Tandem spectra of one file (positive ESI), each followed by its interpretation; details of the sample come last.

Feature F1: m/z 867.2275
strong (>30%): 445.1098 [C20H22NaO10+]
medium (5-30%): 139.0364 [C5H8NaO3+] 291.0810 293.0907 446.0998 [C25H18O8+•] 518.0602 525.5184 583.1209 [C30H24NaO11+] 645.5593 653.6578
ID: Ion formula probably C40H44NaO20+. This scan alone may not settle the call. Retention 1.5 min.

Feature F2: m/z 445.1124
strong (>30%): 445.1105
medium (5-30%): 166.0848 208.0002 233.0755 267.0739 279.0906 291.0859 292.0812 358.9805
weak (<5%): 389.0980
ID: Ion formula probably C20H22NaO10+. This ion alone may not settle the call. Retention 1.4 min.

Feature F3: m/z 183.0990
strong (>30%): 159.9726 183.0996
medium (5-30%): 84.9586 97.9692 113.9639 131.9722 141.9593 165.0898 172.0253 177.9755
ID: Likely inorganic or metal-containing ion. Retention 0.9 min.

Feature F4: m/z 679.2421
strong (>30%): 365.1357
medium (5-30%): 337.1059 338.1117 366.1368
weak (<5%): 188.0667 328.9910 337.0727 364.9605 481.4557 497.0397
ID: Ion formula probably C35H35N8O5S+. This scan alone may not settle the call. Retention 0.9 min.
Possible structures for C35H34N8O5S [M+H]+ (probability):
[C-]#[N+]C(=Cc1cc2c(s1)-c1ccc(N(C)CCOC(=O)NCc3ccc(COc4nc(N)nc5nc[nH]c45)cc3)cc1C2(C)C)C(=O)OC: 16%
COC(=O)C(C#N)=Cc1cc2c(s1)-c1ccc(N(C)CCOC(=O)NCc3ccc(COc4nc(N)nc5nc[nH]c45)cc3)cc1C2(C)C: 9%
none of these: 75%

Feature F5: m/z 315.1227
strong (>30%): 149.0593 [C9H9O2+ (*CCOC(=O)c1ccccc1)]
medium (5-30%): 105.0347 150.0625
ID: Likely Diethylene glycol dibenzoate, O=C(OCCOCCOC(=O)c1ccccc1)c1ccccc1 (C18H18O5, [M+H]+). This scan alone may not settle the call. Retention 0.5 min.
Possible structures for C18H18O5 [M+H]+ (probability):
Diethylene glycol dibenzoate, O=C(OCCOCCOC(=O)c1ccccc1)c1ccccc1: 83%
none of these: 17%

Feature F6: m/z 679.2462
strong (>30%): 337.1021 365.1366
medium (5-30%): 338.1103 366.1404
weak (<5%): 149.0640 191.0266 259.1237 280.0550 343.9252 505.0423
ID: Ion formula probably C35H35N8O5S+. This scan alone may not settle the call. Retention 1.5 min.
Possible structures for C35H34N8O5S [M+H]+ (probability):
[C-]#[N+]C(=Cc1cc2c(s1)-c1ccc(N(C)CCOC(=O)NCc3ccc(COc4nc(N)nc5nc[nH]c45)cc3)cc1C2(C)C)C(=O)OC: 19%
COC(=O)C(C#N)=Cc1cc2c(s1)-c1ccc(N(C)CCOC(=O)NCc3ccc(COc4nc(N)nc5nc[nH]c45)cc3)cc1C2(C)C: 7%
none of these: 74%

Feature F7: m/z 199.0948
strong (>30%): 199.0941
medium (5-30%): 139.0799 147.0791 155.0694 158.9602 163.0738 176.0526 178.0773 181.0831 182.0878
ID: Ion formula probably C8H16NaO4+. This ion alone may not settle the call. Retention 0.7 min.

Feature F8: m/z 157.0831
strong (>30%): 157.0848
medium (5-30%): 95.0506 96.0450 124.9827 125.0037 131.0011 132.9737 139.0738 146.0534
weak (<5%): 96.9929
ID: Ion formula probably C6H14NaO3+. This ion alone may not settle the call. Retention 0.8 min.

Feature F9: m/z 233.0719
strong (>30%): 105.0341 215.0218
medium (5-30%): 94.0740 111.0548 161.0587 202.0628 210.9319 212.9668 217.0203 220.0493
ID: Formula: undetermined. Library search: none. Retention 1.4 min.

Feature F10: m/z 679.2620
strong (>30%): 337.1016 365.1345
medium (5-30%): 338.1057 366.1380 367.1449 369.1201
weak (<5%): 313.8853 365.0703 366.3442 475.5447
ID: Ranked ion formulas (unconfirmed): C37H40N2NaO9+ (63% of fragment height). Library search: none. Retention 0.8 min.

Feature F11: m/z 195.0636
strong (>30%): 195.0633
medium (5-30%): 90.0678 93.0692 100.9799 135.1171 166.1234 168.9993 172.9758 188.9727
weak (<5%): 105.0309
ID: Ion formula probably C8H12NaO4+. This scan alone may not settle the call. Retention 1.2 min.

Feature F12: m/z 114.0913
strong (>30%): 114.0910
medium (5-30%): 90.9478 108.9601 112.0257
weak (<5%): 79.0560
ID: Ion formula probably C6H12NO+. Retention 1.0 min.

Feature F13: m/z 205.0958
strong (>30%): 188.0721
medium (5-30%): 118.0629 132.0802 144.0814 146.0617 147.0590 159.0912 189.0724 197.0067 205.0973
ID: Ion formula probably C11H13N2O2+. This scan alone may not settle the call. Retention 0.9 min.

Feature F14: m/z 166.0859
strong (>30%): 120.0808 [C8H10N+ phenylalanine immonium] 166.0863 [precursor]
medium (5-30%): 84.9576 103.0559 154.0484
weak (<5%): 93.0724 107.0390 107.0546 119.9468 121.0801
ID: Phenylalanine, NC(Cc1ccccc1)C(=O)O; C9H11NO2, [M+H]+. No standard was run. This scan alone may not settle the call. Retention 0.5 min.
Possible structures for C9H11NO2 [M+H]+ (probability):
Phenylalanine, NC(Cc1ccccc1)C(=O)O: 92%
none of these: 8%

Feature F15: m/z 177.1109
strong (>30%): 141.0916 [C8H13O2+ loss of 2 H2O]
medium (5-30%): 89.1214 97.0644 [C6H9O+ loss of C2H8O3] 98.0944 123.0757 130.9991 132.0065 141.0664 146.9096 163.0864
ID: C8H17O4+; most likely C8H16O4 as [M+H]+. No structure assigned. This scan alone may not settle the call. Retention 0.7 min.
Possible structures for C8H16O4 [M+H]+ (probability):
CC(O)C1(O)CCC(O)OC1C (in silico): 7%
2,3-Dihydropyrenophorolic acid, CC(O)CCC(O)CCC(=O)O: 4%
none of these: 89%

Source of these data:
Source: Homo sapiens
MS platform: maXis
Material: feces
Data set: Danone fermentation study
